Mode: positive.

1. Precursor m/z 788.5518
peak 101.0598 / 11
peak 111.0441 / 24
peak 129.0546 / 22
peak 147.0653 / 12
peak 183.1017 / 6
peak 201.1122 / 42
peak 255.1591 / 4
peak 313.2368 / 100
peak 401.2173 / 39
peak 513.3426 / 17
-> Low-mass fragments fit 147.0653 C6H11O4+, 129.0546 C6H9O3+, 111.0441 C6H7O2+, 101.0598 C5H9O2+. No confident formula. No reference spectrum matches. Elutes at 730 s.

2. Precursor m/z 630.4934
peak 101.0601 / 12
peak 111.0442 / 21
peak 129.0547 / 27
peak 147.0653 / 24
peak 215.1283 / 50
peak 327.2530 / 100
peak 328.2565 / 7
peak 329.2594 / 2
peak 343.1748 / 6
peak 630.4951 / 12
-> Low-mass fragments fit 147.0653 C6H11O4+, 129.0547 C6H9O3+, 111.0442 C6H7O2+, 101.0601 C5H9O2+. No confident formula. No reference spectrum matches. Elutes at 735 s.

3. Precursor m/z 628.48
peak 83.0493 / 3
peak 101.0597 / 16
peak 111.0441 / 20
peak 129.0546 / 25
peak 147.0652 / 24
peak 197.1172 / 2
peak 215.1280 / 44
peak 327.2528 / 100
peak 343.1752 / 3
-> Low-mass fragments fit 147.0652 C6H11O4+, 129.0546 C6H9O3+, 111.0441 C6H7O2+, 101.0597 C5H9O2+. No confident formula. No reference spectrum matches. Elutes at 735 s.

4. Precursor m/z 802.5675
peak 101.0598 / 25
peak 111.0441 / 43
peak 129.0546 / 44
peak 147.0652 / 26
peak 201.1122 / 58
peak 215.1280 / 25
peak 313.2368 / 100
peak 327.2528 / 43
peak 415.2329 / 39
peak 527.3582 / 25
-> Low-mass fragments fit 147.0652 C6H11O4+, 129.0546 C6H9O3+, 111.0441 C6H7O2+, 101.0598 C5H9O2+. No confident formula. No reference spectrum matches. Elutes at 742 s.

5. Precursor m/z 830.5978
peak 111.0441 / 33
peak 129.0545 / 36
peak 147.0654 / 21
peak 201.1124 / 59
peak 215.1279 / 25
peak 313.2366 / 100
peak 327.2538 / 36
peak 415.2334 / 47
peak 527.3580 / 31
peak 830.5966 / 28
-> Low-mass fragments fit 147.0654 C6H11O4+, 129.0545 C6H9O3+, 111.0441 C6H7O2+. No confident formula. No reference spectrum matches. Elutes at 743 s.

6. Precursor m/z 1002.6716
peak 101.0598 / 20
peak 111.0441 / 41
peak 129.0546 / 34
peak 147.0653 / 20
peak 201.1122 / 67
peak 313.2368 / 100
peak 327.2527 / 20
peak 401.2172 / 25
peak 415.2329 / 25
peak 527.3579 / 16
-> Low-mass fragments fit 147.0653 C6H11O4+, 129.0546 C6H9O3+, 111.0441 C6H7O2+, 101.0598 C5H9O2+. No confident formula. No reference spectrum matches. Elutes at 752 s.

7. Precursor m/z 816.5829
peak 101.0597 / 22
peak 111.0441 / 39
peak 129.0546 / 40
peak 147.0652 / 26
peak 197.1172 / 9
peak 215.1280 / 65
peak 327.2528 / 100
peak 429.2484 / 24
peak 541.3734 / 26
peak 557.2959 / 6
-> Low-mass fragments fit 129.0546 C6H9O3+, 111.0441 C6H7O2+, 101.0597 C5H9O2+. No confident formula. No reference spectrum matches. Elutes at 759 s.

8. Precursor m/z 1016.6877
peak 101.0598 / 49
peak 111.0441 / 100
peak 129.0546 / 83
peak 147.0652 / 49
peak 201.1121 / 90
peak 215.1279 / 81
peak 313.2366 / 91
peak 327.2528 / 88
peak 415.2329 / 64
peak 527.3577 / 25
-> Low-mass fragments fit 147.0652 C6H11O4+, 129.0546 C6H9O3+, 111.0441 C6H7O2+, 101.0598 C5H9O2+. No confident formula. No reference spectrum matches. Elutes at 771 s.

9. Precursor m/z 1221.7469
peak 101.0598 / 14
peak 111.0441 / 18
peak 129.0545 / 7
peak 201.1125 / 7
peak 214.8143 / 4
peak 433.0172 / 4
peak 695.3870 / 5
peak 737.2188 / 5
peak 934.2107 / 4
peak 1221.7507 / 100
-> Low-mass fragments fit 129.0545 C6H9O3+, 111.0441 C6H7O2+, 101.0598 C5H9O2+. No confident formula. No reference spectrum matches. Elutes at 783 s.

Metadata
Source given for the study: environmental samples
Instrument: Q Exactive
Preparation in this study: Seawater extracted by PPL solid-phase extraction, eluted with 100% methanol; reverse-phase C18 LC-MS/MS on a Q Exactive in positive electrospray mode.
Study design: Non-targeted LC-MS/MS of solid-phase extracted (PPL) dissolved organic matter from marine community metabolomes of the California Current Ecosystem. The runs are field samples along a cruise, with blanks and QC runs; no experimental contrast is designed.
Run details: extract: PPL solid-phase extraction, methanol elution; method: C18 reverse phase, positive ESI, Q Exactive; latitude and longitude as deposited: 34.85 N, 121.56 W; material: seawater dissolved organic matter
Dataset: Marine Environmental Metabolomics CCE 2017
